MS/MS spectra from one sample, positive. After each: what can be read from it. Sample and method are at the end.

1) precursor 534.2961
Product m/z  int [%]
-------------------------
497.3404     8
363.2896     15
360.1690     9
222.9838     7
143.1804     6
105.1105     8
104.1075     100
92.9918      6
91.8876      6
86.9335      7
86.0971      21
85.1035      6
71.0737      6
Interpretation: Probably LPC 16:0, C24H50NO7P, as [M+K]+. tR 5.3 min.
Peak formulas, by exact mass: 86.0971 C5H12N+; 104.1075 C5H14NO+; 143.1804 C10H23+; 363.2896 C23H39O3+

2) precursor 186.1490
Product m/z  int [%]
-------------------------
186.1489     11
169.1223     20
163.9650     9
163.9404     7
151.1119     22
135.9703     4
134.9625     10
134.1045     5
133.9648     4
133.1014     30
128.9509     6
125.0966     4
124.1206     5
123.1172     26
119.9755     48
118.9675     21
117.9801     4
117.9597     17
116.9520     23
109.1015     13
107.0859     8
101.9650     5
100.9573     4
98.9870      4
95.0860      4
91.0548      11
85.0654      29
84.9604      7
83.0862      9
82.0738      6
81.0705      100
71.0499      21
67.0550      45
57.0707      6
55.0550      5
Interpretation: Ion C10H20NO2+, likely [M+NH4]+ of C10H16O2; structure open. tR 5.3 min.
Peak formulas, by exact mass: 55.0550 C4H7+; 57.0707 C4H9+; 67.0550 C5H7+; 71.0499 C4H7O+; 81.0705 C6H9+; 83.0862 C6H11+; 85.0654 C5H9O+; 91.0548 C7H7+ loss of C3H13NO2; 95.0860 C7H11+ loss of C3H9NO2; 107.0859 C8H11+ loss of C2H9NO2; 109.1015 C8H13+ loss of C2H7NO2; 123.1172 C9H15+ loss of CH5NO2; 125.0966 C8H13O+ loss of C2H7NO; 133.1014 C10H13+ loss of 2 H2O + NH3; 151.1119 C10H15O+ loss of H2O + NH3; 169.1223 C10H17O2+ loss of NH3; 186.1489 precursor

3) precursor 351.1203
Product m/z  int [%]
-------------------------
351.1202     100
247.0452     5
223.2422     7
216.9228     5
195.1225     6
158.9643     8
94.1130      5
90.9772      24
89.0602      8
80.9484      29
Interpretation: Composition C19H20NaO5+; not identified further. This ion alone may not settle the call. tR 5.3 min.

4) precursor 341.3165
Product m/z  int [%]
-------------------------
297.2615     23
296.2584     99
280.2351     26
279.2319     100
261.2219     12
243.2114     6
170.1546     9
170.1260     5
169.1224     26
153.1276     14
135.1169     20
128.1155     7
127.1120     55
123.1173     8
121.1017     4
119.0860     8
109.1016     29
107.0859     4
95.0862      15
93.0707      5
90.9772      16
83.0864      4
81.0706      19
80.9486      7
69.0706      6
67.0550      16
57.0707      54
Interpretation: Ion formula probably C20H41N2O2+. tR 5.3 min.

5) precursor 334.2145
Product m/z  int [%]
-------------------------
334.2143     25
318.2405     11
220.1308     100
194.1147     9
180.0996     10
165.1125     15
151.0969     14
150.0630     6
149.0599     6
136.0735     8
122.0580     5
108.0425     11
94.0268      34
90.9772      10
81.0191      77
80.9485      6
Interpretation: Ion formula probably C18H33KNO2+. This ion alone may not settle the call. Some main peaks are unassigned, so the spectrum may be mixed. tR 5.3 min.

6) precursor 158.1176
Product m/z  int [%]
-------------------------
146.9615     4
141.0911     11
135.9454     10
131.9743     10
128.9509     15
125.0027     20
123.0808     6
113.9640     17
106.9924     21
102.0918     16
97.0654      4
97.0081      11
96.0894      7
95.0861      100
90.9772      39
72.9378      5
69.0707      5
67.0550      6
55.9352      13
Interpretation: Ion C8H16NO2+, likely [M+NH4]+ of C8H12O2; structure open. tR 5.3 min.

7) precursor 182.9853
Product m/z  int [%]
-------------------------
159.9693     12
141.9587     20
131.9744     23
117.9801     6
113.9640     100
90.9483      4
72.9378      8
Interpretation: Likely inorganic or metal-containing ion. tR 5.4 min.

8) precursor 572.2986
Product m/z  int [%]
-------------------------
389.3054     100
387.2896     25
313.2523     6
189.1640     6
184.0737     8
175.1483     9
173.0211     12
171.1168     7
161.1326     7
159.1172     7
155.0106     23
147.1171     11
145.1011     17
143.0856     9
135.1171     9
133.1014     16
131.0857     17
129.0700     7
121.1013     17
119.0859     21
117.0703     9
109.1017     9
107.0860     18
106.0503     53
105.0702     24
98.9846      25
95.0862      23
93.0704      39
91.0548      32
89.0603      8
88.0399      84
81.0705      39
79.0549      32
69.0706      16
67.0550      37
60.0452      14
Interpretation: A weak lead: LPS 22:5, C28H46NO9P, [M+H]+. A better scan would help confirm this. tR 5.4 min.
Peak formulas, by exact mass: 60.0452 C2H6NO+; 67.0550 C5H7+; 69.0706 C5H9+; 79.0549 C6H7+; 81.0705 C6H9+; 88.0399 C3H6NO2+; 89.0603 C4H9O2+; 91.0548 C7H7+; 93.0704 C7H9+; 95.0862 C7H11+; 98.9846 H4O4P+; 105.0702 C8H9+; 106.0503 C3H8NO3+; 107.0860 C8H11+; 109.1017 C8H13+; 117.0703 C9H9+; 119.0859 C9H11+; 121.1013 C9H13+; 129.0700 C10H9+; 131.0857 C10H11+; 133.1014 C10H13+; 135.1171 C10H15+; 143.0856 C11H11+; 145.1011 C11H13+; 147.1171 C11H15+; 155.0106 C3H8O5P+; 159.1172 C12H15+; 161.1326 C12H17+; 171.1168 C13H15+; 173.0211 C3H10O6P+; 175.1483 C13H19+; 184.0737 C5H15NO4P+; 189.1640 C14H21+; 389.3054 C25H41O3+

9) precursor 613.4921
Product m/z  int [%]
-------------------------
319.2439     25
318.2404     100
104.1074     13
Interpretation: Ion formula probably C36H66N2NaO4+. tR 5.4 min.

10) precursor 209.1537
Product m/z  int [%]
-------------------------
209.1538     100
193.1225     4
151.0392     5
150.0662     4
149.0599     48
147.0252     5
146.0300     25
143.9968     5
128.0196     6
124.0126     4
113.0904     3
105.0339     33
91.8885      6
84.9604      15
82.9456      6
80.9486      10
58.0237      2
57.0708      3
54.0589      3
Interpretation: Ion formula probably C13H21O2+. A better scan would help confirm this. tR 5.4 min.

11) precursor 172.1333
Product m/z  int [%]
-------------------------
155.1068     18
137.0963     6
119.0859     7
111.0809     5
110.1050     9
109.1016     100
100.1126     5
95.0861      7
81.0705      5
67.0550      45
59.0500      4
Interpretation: Ion C9H18NO2+, likely [M+NH4]+ of C9H14O2; structure open. tR 5.4 min.
Peak formulas, by exact mass: 59.0500 C3H7O+; 67.0550 C5H7+; 81.0705 C6H9+ loss of C3H9NO2; 95.0861 C7H11+ loss of C2H7NO2; 109.1016 C8H13+ loss of CH5NO2; 111.0809 C7H11O+ loss of C2H7NO; 119.0859 C9H11+ loss of 2 H2O + NH3; 137.0963 C9H13O+ loss of H2O + NH3; 155.1068 C9H15O2+ loss of NH3

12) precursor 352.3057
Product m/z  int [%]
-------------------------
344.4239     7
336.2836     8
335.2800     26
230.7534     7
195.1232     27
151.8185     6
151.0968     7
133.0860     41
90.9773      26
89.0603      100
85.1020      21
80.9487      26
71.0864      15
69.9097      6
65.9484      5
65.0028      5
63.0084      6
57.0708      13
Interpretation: Tentatively 2-[2-[2-(2-decoxyethoxy)ethoxy]ethoxy]ethanol, CCCCCCCCCCOCCOCCOCCOCCO or a related isomer (C18H38O5, [M+NH4]+). Class: Organooxygen compounds. tR 5.4 min.
Peak formulas, by exact mass: 57.0708 C4H9+; 63.0084 CH3O3+; 65.0028 C4HO+; 71.0864 C5H11+; 85.1020 C6H13+; 151.0968 C6H15O4+; 195.1232 C8H19O5+; 335.2800 C18H39O5+ loss of NH3
Ranked candidates for C18H38O5 [M+NH4]+: 2-[2-[2-(2-decoxyethoxy)ethoxy]ethoxy]ethanol, CCCCCCCCCCOCCOCCOCCOCCO, p=0.61; 2-[2-[2-[2-(8-methylnonoxy)ethoxy]ethoxy]ethoxy]ethanol, CC(C)CCCCCCCOCCOCCOCCOCCO, p=0.07; something else, p=0.32

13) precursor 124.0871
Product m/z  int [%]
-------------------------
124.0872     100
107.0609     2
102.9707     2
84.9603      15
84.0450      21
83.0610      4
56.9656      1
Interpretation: Composition C6H10N3+; not identified further. A better scan would help confirm this. tR 5.5 min.

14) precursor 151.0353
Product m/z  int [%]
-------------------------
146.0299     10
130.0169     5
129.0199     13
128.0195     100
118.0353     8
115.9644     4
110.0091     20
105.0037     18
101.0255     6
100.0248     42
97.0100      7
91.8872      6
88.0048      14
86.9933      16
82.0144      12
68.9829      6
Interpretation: Reads as magnesium adduct ion (MgC5H7N2O2+). tR 5.6 min.

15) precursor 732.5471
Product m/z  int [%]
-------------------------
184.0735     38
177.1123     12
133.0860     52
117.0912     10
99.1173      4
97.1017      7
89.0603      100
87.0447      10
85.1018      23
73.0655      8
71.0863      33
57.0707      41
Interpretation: Low-mass fragments fit 133.0860 C6H13O3+, 117.0912 C6H13O2+, 97.1017 C7H13+, 89.0603 C4H9O2+, 87.0447 C4H7O2+, 85.1018 C6H13+, 71.0863 C5H11+. Commonly read as 133.0860 (polyethylene glycol unit), 89.0603 (polyethylene glycol unit), though other structures fit. tR 5.6 min.

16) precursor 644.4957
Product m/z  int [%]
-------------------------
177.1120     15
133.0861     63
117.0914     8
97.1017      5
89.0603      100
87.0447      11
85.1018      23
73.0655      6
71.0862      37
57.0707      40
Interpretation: Tentatively CCCCCCCCCCCCOCCOCCOCCOCCOCCOCCOCCOCCOCCOCCO or a related isomer (C32H66O11, [M+NH4]+). Class: Organooxygen compounds. tR 5.6 min.
Peak formulas, by exact mass: 57.0707 C4H9+; 71.0862 C5H11+; 73.0655 C4H9O+; 85.1018 C6H13+; 87.0447 C4H7O2+; 89.0603 C4H9O2+; 97.1017 C7H13+; 117.0914 C6H13O2+; 133.0861 C6H13O3+; 177.1120 C8H17O4+
Ranked candidates for C32H66O11 [M+NH4]+: CCCCCCCCCCCCOCCOCCOCCOCCOCCOCCOCCOCCOCCOCCO, p=0.54; something else, p=0.46

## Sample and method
Sample origin: Homo sapiens
Acquired on: Q Exactive
Study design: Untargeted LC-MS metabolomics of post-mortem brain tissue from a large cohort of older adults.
Sample: material: brain tissue
Title: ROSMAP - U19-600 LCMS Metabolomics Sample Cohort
